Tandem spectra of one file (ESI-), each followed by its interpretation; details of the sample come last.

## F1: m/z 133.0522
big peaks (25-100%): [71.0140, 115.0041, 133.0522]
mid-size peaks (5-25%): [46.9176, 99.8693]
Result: Ion formula probably C6H5N4-. The spectrum may be mixed. Observed at 11.5 min. Collision energy 77.

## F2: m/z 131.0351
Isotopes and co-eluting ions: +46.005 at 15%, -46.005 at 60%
big peaks (25-100%): [87.0452 [C4H7O2- (CO2 lost)], 131.0352 [C5H7O4- precursor]]
mid-size peaks (5-25%): [51.6954, 56.2378, 66.9111]
Result: Ion formula C5H7O4-; adduct and structure open. Likely class: Fatty Acyls. This scan alone may not settle the call. Confidence 0.98. Observed at 12.8 min. Collision energy 77.

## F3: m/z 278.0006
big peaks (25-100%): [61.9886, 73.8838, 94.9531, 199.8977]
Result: Likely inorganic or metal-containing ion. Confidence 0.65. Observed at 14.8 min. Collision energy 77.

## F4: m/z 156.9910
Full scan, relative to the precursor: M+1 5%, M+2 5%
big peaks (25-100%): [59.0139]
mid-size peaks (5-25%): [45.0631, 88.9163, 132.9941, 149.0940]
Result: Losses from the precursor: H3PO4 to 59.0139. Observed at 15.5 min. Collision energy 77.

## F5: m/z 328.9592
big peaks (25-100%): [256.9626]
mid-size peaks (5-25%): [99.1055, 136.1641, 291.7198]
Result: Likely inorganic or metal-containing ion. Confidence 0.65. Observed at 17.1 min. Collision energy 77.

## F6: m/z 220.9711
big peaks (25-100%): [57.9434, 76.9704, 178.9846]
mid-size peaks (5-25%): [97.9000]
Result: Likely inorganic or metal-containing ion. Confidence 0.65. Observed at 17.5 min. Collision energy 77.

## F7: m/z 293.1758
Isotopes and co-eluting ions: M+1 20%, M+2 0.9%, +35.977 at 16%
big peaks (25-100%): [220.1469 [C14H20O2-•], 221.1547 [C14H21O2- (C3H4O2 lost)], 236.1054 [C13H16O4-•]]
mid-size peaks (5-25%): [71.0138 [C3H3O2-], 96.9605, 192.1160, 293.1797]
small peaks (0-5%): [79.9577, 193.1596, 236.0747]
Result: Likely CC(C)(C)C1=CC(O)(CCC(=O)O)C=C(C(C)(C)C)C1=O or a close isomer (C17H26O4, [M-H]-). Likely class: Prenol lipids. Confidence 0.81. Observed at 18.7 min. Collision energy 77.
Ranked candidates for C17H26O4 [M-H]-: CC(C)(C)C1=CC(O)(CCC(=O)O)C=C(C(C)(C)C)C1=O, p=0.43 | other, p=0.57

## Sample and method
Species: Escherichia coli
Acquired on: Thermo Orbitrap Exploris 240
Sample: dose: 4x MIC; time: 2 h; strain: clinical isolate; material: bacterial cell pellet; sample source: E coli bacteria medium supernatant; treatment: 4MIC CZA - 0MIC TGC
Data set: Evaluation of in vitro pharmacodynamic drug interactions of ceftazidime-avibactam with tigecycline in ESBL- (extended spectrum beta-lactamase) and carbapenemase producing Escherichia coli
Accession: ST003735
